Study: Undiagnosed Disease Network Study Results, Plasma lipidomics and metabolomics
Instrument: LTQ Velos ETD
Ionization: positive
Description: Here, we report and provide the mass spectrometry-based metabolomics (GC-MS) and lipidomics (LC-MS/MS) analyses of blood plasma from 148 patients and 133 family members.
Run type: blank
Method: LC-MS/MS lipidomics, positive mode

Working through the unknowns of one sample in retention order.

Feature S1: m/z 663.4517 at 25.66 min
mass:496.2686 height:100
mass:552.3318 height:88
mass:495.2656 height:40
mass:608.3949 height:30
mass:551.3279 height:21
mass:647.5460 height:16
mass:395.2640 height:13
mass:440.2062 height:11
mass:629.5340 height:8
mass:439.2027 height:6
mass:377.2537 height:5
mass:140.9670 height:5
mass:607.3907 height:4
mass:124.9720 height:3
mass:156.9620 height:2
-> Likely Tris(2,4-di-tert-butylphenyl)phosphate, CC(C)(C)c1ccc(OP(=O)(Oc2ccc(C(C)(C)C)cc2C(C)(C)C)Oc2ccc(C(C)(C)C)cc2C(C)(C)C)c(C(C)(C)C)c1 (C42H63O4P, [M+H]+).

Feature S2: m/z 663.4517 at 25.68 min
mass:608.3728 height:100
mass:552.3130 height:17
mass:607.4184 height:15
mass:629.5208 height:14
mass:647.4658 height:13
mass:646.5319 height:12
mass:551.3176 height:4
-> Composition C42H64O4P+; not identified further. This scan alone may not settle the call. Much of the strong signal is not assigned to this ion.

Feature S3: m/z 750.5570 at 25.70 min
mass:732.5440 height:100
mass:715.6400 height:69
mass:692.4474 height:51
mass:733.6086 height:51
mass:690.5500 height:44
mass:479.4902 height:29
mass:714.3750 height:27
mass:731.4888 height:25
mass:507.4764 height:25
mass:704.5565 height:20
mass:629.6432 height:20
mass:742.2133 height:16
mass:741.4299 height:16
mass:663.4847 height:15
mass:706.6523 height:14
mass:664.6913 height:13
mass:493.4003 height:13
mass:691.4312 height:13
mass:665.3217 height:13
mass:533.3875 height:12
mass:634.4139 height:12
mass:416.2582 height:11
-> Mass differences fit H2O to 732.5440, CH2O2 to 704.5565.

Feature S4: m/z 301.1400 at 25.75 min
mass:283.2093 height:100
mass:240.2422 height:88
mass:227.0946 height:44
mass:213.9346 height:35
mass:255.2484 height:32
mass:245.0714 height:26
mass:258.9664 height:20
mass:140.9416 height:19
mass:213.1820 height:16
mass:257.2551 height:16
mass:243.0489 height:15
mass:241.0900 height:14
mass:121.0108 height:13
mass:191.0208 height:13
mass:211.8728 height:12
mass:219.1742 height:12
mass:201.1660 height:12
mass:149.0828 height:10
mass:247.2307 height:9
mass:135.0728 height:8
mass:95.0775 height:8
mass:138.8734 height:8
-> Tentative composition C16H22NaO4+. This scan alone may not settle the call.

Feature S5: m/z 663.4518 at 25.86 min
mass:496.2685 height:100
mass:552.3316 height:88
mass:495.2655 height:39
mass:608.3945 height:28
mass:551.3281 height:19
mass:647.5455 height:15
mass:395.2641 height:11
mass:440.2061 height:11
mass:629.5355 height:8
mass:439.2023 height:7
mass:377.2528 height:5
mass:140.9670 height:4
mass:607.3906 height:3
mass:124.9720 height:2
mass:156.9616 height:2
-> Likely Tris(2,4-di-tert-butylphenyl)phosphate, CC(C)(C)c1ccc(OP(=O)(Oc2ccc(C(C)(C)C)cc2C(C)(C)C)Oc2ccc(C(C)(C)C)cc2C(C)(C)C)c(C(C)(C)C)c1 (C42H63O4P, [M+H]+).

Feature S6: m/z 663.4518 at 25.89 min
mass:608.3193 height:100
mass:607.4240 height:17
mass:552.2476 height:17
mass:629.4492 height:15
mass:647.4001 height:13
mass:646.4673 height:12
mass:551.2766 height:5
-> Composition C42H64O4P+; not identified further. This scan alone may not settle the call. Much of the strong signal is not assigned to this ion.

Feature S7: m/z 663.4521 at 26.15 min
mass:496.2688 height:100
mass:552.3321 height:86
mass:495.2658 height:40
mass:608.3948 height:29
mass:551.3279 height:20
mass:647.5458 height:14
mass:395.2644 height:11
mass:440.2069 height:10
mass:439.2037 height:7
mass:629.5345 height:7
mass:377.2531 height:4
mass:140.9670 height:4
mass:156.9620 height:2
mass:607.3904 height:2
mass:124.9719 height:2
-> Likely Tris(2,4-di-tert-butylphenyl)phosphate, CC(C)(C)c1ccc(OP(=O)(Oc2ccc(C(C)(C)C)cc2C(C)(C)C)Oc2ccc(C(C)(C)C)cc2C(C)(C)C)c(C(C)(C)C)c1 (C42H63O4P, [M+H]+). Likely class: Organic phosphoric acids and derivatives. (p = 0.80).
Structure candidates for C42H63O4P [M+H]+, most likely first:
- Tris(2,4-di-tert-butylphenyl)phosphate, CC(C)(C)c1ccc(OP(=O)(Oc2ccc(C(C)(C)C)cc2C(C)(C)C)Oc2ccc(C(C)(C)C)cc2C(C)(C)C)c(C(C)(C)C)c1 80%
- other 20%
Peaks:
- 608.3948 C38H57O4P+•
- 552.3321 C34H49O4P+•
- 551.3279 C34H48O4P+
- 495.2658 C30H40O4P+
- 439.2037 C26H32O4P+

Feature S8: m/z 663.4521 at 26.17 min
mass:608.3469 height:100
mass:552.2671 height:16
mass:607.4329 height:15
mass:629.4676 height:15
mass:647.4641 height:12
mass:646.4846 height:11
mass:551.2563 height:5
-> Composition C42H64O4P+; not identified further. This scan alone may not settle the call. Much of the strong signal is not assigned to this ion.

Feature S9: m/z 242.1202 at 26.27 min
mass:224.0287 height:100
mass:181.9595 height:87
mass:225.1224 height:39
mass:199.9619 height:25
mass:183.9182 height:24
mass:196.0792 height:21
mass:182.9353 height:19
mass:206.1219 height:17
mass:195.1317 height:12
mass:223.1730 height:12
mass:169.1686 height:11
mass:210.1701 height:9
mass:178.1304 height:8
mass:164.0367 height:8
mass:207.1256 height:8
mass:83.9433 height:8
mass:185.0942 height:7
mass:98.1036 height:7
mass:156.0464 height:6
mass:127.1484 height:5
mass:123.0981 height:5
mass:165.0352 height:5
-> Mass differences fit C2H6O to 196.0792. Fragments with one fitting formula: 127.1484 C9H19+.

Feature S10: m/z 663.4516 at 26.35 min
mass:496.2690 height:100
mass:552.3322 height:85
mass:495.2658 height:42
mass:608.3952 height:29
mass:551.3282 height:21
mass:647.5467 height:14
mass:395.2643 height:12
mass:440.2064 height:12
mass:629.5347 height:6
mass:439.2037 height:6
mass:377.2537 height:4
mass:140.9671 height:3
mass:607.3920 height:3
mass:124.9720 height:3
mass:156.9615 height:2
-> Likely Tris(2,4-di-tert-butylphenyl)phosphate, CC(C)(C)c1ccc(OP(=O)(Oc2ccc(C(C)(C)C)cc2C(C)(C)C)Oc2ccc(C(C)(C)C)cc2C(C)(C)C)c(C(C)(C)C)c1 (C42H63O4P, [M+H]+). Likely class: Organic phosphoric acids and derivatives. (p = 0.80).
Structure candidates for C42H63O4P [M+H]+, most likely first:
- Tris(2,4-di-tert-butylphenyl)phosphate, CC(C)(C)c1ccc(OP(=O)(Oc2ccc(C(C)(C)C)cc2C(C)(C)C)Oc2ccc(C(C)(C)C)cc2C(C)(C)C)c(C(C)(C)C)c1 80%
- other 20%
Peaks:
- 608.3952 C38H57O4P+•
- 552.3322 C34H49O4P+•
- 551.3282 C34H48O4P+
- 495.2658 C30H40O4P+
- 439.2037 C26H32O4P+

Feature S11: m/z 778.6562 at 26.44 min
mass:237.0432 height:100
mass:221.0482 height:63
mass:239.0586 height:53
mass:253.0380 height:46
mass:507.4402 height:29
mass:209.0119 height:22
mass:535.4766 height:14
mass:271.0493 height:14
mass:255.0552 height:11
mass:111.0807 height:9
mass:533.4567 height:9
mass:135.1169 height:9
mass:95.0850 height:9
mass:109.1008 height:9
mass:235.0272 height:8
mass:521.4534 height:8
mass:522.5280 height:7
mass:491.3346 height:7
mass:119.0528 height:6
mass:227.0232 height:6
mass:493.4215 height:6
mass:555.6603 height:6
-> Fragments with one fitting formula: 135.1169 C10H15+, 109.1008 C8H13+, 95.0850 C7H11+.

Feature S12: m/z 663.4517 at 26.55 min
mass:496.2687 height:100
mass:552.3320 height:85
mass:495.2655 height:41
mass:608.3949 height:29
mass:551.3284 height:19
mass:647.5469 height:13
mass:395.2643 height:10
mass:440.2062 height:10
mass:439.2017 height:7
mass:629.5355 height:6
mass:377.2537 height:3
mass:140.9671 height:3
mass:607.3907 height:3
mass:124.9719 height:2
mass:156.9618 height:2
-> Likely Tris(2,4-di-tert-butylphenyl)phosphate, CC(C)(C)c1ccc(OP(=O)(Oc2ccc(C(C)(C)C)cc2C(C)(C)C)Oc2ccc(C(C)(C)C)cc2C(C)(C)C)c(C(C)(C)C)c1 (C42H63O4P, [M+H]+). Likely class: Organic phosphoric acids and derivatives. (p = 0.81).
Structure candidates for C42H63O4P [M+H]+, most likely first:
- Tris(2,4-di-tert-butylphenyl)phosphate, CC(C)(C)c1ccc(OP(=O)(Oc2ccc(C(C)(C)C)cc2C(C)(C)C)Oc2ccc(C(C)(C)C)cc2C(C)(C)C)c(C(C)(C)C)c1 81%
- other 19%
Peaks:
- 608.3949 C38H57O4P+•
- 552.3320 C34H49O4P+•
- 551.3284 C34H48O4P+
- 495.2655 C30H40O4P+
- 439.2017 C26H32O4P+

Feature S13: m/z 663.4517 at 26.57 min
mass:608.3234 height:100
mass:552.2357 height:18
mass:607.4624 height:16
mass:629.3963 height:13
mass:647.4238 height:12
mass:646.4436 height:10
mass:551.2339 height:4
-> Composition C42H64O4P+; not identified further. This scan alone may not settle the call. Much of the strong signal is not assigned to this ion.

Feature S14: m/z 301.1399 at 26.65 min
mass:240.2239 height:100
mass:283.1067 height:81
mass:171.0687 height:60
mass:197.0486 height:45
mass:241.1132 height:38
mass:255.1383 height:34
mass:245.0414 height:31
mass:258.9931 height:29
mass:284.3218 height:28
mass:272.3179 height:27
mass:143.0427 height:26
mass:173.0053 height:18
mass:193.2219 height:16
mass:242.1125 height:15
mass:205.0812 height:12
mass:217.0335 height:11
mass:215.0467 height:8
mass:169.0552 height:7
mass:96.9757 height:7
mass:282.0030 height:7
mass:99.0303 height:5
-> Composition C16H22NaO4+; not identified further. This ion alone may not settle the call.

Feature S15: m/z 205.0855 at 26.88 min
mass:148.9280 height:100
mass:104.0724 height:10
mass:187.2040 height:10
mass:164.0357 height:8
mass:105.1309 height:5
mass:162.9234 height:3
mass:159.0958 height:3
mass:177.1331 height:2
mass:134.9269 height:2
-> Tentative composition C12H13O3+. Much of the strong signal is not assigned to this ion.

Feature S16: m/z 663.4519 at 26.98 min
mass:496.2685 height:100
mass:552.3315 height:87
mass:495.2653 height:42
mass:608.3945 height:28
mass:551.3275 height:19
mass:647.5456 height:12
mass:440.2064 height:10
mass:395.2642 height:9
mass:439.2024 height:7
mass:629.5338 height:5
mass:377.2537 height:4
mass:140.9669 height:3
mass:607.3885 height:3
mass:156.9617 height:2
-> Likely Tris(2,4-di-tert-butylphenyl)phosphate, CC(C)(C)c1ccc(OP(=O)(Oc2ccc(C(C)(C)C)cc2C(C)(C)C)Oc2ccc(C(C)(C)C)cc2C(C)(C)C)c(C(C)(C)C)c1 (C42H63O4P, [M+H]+).

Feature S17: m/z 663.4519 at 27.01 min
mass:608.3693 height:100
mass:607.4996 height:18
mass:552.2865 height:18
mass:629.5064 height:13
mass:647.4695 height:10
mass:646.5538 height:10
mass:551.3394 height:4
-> Composition C42H64O4P+; not identified further. This scan alone may not settle the call. Much of the strong signal is not assigned to this ion.

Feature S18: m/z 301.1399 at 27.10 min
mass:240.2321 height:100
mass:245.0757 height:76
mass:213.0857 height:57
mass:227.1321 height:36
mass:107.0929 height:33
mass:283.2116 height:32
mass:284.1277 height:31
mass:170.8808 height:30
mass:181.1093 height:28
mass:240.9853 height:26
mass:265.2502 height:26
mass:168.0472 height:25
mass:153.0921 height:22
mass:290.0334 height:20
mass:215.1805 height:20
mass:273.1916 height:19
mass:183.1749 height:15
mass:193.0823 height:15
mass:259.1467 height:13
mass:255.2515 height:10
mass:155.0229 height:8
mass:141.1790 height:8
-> Composition C16H22NaO4+; not identified further. This ion alone may not settle the call.

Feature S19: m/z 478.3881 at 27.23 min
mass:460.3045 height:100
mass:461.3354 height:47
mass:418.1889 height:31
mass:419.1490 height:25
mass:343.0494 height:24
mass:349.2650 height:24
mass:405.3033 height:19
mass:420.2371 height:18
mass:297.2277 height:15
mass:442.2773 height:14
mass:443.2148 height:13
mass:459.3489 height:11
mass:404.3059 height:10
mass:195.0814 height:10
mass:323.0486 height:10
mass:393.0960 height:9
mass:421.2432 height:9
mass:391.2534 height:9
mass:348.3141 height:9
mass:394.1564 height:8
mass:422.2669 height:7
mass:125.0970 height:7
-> Tentative composition C29H52NO4+. This scan alone may not settle the call. Much of the strong signal is not assigned to this ion.

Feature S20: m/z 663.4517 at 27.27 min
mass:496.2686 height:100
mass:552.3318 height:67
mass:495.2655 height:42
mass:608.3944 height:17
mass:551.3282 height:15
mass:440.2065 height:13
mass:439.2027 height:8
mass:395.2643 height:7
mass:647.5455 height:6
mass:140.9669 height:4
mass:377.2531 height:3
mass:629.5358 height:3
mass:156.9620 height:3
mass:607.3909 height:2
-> Likely Tris(2,4-di-tert-butylphenyl)phosphate, CC(C)(C)c1ccc(OP(=O)(Oc2ccc(C(C)(C)C)cc2C(C)(C)C)Oc2ccc(C(C)(C)C)cc2C(C)(C)C)c(C(C)(C)C)c1 (C42H63O4P, [M+H]+).

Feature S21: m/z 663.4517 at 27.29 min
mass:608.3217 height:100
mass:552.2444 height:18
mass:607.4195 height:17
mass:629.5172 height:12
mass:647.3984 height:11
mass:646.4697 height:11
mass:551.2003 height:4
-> Composition C42H64O4P+; not identified further. This scan alone may not settle the call. Much of the strong signal is not assigned to this ion.

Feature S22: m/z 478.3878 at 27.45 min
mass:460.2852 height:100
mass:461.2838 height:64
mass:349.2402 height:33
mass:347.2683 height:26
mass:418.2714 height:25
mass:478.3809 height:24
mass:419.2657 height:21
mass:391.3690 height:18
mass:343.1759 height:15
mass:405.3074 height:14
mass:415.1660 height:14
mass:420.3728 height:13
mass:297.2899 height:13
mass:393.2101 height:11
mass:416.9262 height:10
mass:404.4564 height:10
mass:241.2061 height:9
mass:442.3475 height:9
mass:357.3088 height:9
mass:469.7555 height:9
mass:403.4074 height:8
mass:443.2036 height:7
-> Tentative composition C29H52NO4+. This scan alone may not settle the call. Much of the strong signal is not assigned to this ion.
